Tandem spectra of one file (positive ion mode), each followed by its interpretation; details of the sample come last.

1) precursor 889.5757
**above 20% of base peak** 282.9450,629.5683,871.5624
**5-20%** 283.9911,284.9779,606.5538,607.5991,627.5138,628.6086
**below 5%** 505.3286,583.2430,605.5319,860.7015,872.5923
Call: A weak lead: PI 38:3, C47H85O13P, [M+H]+. A better scan would help confirm this. (p = 0.69). RT 28.3 min.
Peak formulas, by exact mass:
- m/z 629.5683 C38H77O6+
- m/z 627.5138 C44H67O2+
- m/z 607.5991 C40H79O3+
- m/z 605.5319 C35H73O7+
- m/z 505.3286 C26H50O7P+
- m/z 284.9779 C10H6O8P+

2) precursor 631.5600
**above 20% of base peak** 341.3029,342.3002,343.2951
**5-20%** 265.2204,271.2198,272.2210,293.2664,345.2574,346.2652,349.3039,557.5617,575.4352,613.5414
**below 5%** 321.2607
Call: Candidate ion formulas, none certain: C36H75N2O6+ (66% of fragment height). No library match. RT 28.3 min.

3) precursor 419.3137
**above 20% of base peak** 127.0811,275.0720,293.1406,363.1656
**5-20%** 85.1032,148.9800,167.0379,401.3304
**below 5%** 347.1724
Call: The ion is C26H43O4+. A better scan would help confirm this. Some main peaks are unassigned, so the spectrum may be mixed. RT 28.3 min.

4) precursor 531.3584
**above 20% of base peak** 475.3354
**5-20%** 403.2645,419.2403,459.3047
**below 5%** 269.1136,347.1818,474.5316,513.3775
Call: Ion formula probably C32H52O4P+. A better scan would help confirm this. RT 28.4 min.

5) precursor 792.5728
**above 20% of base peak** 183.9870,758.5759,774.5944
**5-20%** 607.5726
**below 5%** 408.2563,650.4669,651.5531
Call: Ion formula probably C42H83NO10P+. A better scan would help confirm this. Some main peaks are unassigned, so the spectrum may be mixed. RT 28.4 min.

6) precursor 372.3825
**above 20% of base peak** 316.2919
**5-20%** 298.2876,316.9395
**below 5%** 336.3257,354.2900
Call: Ion formula probably C23H50NO2+. A better scan would help confirm this. Some main peaks are unassigned, so the spectrum may be mixed. RT 28.5 min.

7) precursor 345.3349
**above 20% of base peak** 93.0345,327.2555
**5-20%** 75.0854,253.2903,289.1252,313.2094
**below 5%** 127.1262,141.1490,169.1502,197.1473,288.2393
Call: Ion formula probably C21H45O3+. A better scan would help confirm this. Some main peaks are unassigned, so the spectrum may be mixed. RT 28.6 min.

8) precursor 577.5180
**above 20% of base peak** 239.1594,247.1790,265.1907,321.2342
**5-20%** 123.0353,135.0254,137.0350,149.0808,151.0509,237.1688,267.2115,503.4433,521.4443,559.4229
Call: Ion formula probably C37H69O4+. A better scan would help confirm this. RT 28.8 min.

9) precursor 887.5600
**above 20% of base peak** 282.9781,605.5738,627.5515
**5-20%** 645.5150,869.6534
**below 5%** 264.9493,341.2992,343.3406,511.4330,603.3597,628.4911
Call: Ion formula probably C47H84O13P+. This ion alone may not settle the call. (p = 0.59). RT 28.9 min.

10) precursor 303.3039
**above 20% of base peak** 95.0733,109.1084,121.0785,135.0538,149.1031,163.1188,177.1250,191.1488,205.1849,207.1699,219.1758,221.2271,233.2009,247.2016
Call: The ion is C22H39+. A better scan would help confirm this. Some main peaks are unassigned, so the spectrum may be mixed. RT 29.1 min.

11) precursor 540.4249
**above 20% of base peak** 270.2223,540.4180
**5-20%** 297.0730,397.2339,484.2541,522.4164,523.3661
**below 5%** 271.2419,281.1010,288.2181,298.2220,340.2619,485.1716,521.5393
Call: Ion formula probably C31H58NO6+. A better scan would help confirm this. (p = 0.75). RT 29.1 min.
Peak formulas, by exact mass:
- m/z 522.4164 C31H56NO5+
- m/z 271.2419 C20H31+
- m/z 270.2223 C19H28N+

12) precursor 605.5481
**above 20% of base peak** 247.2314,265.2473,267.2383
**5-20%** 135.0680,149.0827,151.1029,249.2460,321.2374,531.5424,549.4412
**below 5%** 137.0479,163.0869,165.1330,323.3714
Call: Ion formula probably C39H73O4+. RT 29.2 min.

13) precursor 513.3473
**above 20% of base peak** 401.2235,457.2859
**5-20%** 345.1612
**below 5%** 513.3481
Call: Ion formula probably C32H50O3P+. (p = 0.72). RT 29.3 min.
Structure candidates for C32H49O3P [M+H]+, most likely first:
- CC(C)COp1oc2c(C(C)(C)C)cc(C(C)(C)C)cc2c2cc(C(C)(C)C)cc(C(C)(C)C)c2o1: 12%
- CCCCOp1oc2c(C(C)(C)C)cc(C(C)(C)C)cc2c2cc(C(C)(C)C)cc(C(C)(C)C)c2o1 (in silico): 8%
- CC(C)COp1oc2c(CC(C)C)cc(CC(C)C)cc2c2cc(CC(C)C)cc(CC(C)C)c2o1: 4%
- none of these: 76%
Peak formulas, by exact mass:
- m/z 513.3481 C32H50O3P+ precursor
- m/z 457.2859 C28H42O3P+
- m/z 401.2235 C24H34O3P+
- m/z 345.1612 C20H26O3P+

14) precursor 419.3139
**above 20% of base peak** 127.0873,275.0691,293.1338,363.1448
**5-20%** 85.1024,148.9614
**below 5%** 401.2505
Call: Ion formula probably C26H43O4+. A better scan would help confirm this. Some main peaks are unassigned, so the spectrum may be mixed. RT 29.4 min.

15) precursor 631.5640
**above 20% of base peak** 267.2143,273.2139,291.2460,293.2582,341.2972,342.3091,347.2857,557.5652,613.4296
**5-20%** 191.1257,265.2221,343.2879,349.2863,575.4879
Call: Ion formula probably C41H75O4+. Some main peaks are unassigned, so the spectrum may be mixed. RT 29.4 min.

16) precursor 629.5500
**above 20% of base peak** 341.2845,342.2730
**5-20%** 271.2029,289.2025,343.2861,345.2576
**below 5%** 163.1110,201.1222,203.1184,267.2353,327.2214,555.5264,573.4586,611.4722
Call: Ion formula probably C41H73O4+. (p = 0.57). RT 29.5 min.
Peak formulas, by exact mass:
- m/z 345.2576 C26H33+
- m/z 341.2845 C24H37O+

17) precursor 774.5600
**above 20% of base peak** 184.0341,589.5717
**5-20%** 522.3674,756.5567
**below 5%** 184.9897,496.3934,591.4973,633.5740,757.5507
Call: Ion formula probably C42H81NO9P+. A better scan would help confirm this. RT 29.5 min.

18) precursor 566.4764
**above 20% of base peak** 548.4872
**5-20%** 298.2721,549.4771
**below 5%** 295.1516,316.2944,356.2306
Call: Ion formula probably C34H64NO5+. A better scan would help confirm this. RT 29.7 min.

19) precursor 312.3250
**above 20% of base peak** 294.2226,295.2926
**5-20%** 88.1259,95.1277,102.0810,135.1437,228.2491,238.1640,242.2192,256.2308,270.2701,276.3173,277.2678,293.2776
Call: Ion formula probably C20H42NO+. A better scan would help confirm this. RT 29.8 min.

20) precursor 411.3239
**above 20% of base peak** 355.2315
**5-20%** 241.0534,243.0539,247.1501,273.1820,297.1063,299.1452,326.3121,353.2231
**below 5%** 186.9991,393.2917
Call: Ion formula probably C28H43O2+. A better scan would help confirm this. Some main peaks are unassigned, so the spectrum may be mixed. RT 29.8 min.

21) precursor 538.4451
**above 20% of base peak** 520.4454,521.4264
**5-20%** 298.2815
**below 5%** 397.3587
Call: Ion formula probably C32H60NO5+. A better scan would help confirm this. Some main peaks are unassigned, so the spectrum may be mixed. RT 29.8 min.

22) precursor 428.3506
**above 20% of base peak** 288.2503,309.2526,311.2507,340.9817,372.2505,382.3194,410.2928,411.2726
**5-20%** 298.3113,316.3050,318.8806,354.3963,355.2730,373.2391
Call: Ion formula probably C28H46NO2+. A better scan would help confirm this. Some main peaks are unassigned, so the spectrum may be mixed. RT 29.9 min.

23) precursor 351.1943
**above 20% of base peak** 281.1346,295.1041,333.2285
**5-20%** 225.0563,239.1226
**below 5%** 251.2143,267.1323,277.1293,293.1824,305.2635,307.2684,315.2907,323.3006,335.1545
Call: Ion formula probably C23H27O3+. A better scan would help confirm this. Some main peaks are unassigned, so the spectrum may be mixed. RT 29.9 min.

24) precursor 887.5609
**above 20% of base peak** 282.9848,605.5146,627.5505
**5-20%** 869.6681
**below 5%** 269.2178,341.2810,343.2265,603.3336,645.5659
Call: Ion formula probably C52H80NaO10+. (p = 0.60). RT 30.0 min.
Peak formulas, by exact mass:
- m/z 627.5505 C45H71O+
- m/z 605.5146 C38H69O5+
- m/z 343.2265 C22H31O3+

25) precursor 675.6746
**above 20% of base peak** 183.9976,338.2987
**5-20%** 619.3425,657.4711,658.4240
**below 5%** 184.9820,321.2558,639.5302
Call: Ion formula probably C44H87N2O2+. A better scan would help confirm this. RT 30.0 min.

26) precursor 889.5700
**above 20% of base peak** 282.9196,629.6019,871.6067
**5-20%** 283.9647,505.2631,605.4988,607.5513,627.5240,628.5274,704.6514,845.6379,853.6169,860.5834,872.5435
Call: A weak lead: PI 38:4, C47H83O13P, [M+H]+. The selected precursor is its M+2 isotope peak. (p = 0.60). RT 30.1 min.

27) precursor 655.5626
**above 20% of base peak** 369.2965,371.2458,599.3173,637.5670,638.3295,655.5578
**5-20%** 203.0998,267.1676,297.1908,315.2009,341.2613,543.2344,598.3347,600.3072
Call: Ion formula probably C43H75O4+. A better scan would help confirm this. Some main peaks are unassigned, so the spectrum may be mixed. RT 30.2 min.

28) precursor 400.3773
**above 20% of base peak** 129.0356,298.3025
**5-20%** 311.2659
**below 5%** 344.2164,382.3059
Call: Ion formula probably C24H50NO3+. A better scan would help confirm this. Some main peaks are unassigned, so the spectrum may be mixed. RT 30.2 min.

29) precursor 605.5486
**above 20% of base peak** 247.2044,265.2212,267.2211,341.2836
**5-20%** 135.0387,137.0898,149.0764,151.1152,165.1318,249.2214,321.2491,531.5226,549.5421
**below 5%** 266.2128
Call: The ion is C39H73O4+. A better scan would help confirm this. RT 30.2 min.

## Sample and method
Organism or sample type: Homo sapiens
Mass spectrometer: LTQ Orbitrap Velos
Preparation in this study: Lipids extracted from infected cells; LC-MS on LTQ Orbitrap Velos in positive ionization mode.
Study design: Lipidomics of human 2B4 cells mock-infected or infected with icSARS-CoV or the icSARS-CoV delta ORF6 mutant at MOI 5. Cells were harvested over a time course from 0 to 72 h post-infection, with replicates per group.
Run details: method: lipidomics, positive ionization, LTQ Orbitrap Velos; strain: 2B4; time: 72 h post-infection; material: cells; dose: MOI 5; treatment: icSARS-CoV infection
Study: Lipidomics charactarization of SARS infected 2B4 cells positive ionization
